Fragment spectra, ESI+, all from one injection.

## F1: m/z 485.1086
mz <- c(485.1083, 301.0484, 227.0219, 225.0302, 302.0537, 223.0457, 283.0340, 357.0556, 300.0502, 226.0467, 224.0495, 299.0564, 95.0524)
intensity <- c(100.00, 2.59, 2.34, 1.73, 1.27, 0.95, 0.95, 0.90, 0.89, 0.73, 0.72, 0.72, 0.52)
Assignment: Best ion formula, uncertain: C22H22NaO11+. A better scan would help confirm this. Confidence 0.68. Retention time: 6.5 min.
Annotated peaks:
223.0457: C7H11O8+
357.0556: C16H14NaO8+
485.1083: precursor

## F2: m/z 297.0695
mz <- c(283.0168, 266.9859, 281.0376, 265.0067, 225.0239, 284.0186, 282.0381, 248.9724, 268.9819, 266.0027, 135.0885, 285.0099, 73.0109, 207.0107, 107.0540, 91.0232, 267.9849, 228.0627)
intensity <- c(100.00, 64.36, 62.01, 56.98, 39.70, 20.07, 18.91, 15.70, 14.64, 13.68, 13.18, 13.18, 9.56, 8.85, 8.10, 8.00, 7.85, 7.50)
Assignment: Reads as metal adduct ion. Confidence 0.70. Retention time: 6.5 min.

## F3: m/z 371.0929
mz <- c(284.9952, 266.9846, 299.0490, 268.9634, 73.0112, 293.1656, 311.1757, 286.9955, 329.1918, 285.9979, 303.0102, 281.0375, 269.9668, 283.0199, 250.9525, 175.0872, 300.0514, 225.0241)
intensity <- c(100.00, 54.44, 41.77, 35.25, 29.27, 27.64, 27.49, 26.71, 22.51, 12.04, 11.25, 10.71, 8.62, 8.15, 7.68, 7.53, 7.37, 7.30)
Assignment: Ranked ion formulas (unconfirmed): C15H19N2O7S+ (score 0.08, explains 62%). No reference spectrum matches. Retention time: 6.5 min.

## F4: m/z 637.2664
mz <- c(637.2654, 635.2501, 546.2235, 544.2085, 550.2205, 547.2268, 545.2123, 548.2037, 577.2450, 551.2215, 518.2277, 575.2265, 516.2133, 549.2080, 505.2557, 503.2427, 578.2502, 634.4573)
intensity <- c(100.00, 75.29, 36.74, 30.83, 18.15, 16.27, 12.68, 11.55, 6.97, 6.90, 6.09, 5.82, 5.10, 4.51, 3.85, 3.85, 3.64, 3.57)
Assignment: Best ion formula, uncertain: C35H41O11+. The call may need more than this one scan. Confidence 0.63. Retention time: 6.7 min.
Annotated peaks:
503.2427: C31H35O6+
505.2557: C31H37O6+
575.2265: C33H35O9+ (C2H6O2 lost)
577.2450: C33H37O9+ (C2H4O2 lost)
637.2654: precursor
Structure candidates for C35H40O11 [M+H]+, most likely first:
0.11 chloramultilide D, CC=C(C)C(=O)OCC1(O)C2CC2C2(C)C3CC4(O)C5=C(C6=C(C)C(=O)OC6(O)C(O)C5(C)C5CC54)C34OC(=O)C(CO)=C4CC12
0.89 none of these

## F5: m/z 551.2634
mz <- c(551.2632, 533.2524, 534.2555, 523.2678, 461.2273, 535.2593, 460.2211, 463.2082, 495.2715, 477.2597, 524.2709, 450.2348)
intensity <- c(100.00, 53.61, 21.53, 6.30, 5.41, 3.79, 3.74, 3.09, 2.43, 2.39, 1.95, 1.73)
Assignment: Ranked ion formulas (unconfirmed): C27H39N2O10+ (score 0.74, explains 85%). The first would be C27H38N2O10 as [M+H]+. Assuming C27H39N2O10+: fragments: 533.2524 C27H37N2O9+, 523.2678 C26H39N2O9+, 495.2715 C25H39N2O8+, 477.2597 C25H37N2O7+, 463.2082 C23H31N2O8+, 461.2273 C24H33N2O7+. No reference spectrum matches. Retention time: 6.7 min.

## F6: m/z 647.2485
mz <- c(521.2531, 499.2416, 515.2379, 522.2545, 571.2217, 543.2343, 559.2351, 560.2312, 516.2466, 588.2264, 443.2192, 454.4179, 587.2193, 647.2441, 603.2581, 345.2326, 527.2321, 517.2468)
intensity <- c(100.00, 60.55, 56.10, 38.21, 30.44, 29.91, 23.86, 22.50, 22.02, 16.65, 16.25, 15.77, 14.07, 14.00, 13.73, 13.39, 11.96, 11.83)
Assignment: Neutral losses: C2H4O2 to 587.2193. Ranked ion formulas (unconfirmed): C31H39N2O13+ (score 0.18, explains 93%). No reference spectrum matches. Retention time: 6.7 min.

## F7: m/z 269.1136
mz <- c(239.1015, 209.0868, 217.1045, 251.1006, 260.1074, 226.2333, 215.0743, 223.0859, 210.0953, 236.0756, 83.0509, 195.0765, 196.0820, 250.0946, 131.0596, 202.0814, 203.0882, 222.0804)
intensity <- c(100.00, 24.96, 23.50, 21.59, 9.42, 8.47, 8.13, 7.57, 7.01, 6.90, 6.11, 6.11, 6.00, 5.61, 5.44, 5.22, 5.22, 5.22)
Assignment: Neutral losses: H2O to 251.1006, CH2O to 239.1015. Formula: undetermined. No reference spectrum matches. Retention time: 6.8 min.

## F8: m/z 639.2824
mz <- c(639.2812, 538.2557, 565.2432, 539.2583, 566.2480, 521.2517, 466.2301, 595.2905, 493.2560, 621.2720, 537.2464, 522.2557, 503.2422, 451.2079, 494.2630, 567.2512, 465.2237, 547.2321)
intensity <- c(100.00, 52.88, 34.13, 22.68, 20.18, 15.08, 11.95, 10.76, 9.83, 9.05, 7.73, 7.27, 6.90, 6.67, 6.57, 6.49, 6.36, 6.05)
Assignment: Neutral losses: CO2 to 595.2905. Ranked ion formulas (unconfirmed): C28H48O14P+ (score 0.66, explains 95%); C33H44NaO11+ (score 0.11, explains 95%). The first would be C28H47O14P as [M+H]+. Assuming C28H48O14P+: fragment formulas: 565.2432 C25H42O12P+, 547.2321 C25H40O11P+, 537.2464 C24H42O11P+, 521.2517 C24H42O10P+, 503.2422 C24H40O9P+, 493.2560 C23H42O9P+, 465.2237 C21H38O9P+, 451.2079 C20H36O9P+. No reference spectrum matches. Retention time: 6.9 min.

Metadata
Organism: Rivulariaceae (cyanobacteria)
MS platform: maXis
Preparation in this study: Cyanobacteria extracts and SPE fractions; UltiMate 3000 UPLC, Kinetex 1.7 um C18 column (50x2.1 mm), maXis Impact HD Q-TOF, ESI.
Sample metadata: method: C18 reversed phase LC-MS/MS, maXis Q-TOF, ESI
Dataset: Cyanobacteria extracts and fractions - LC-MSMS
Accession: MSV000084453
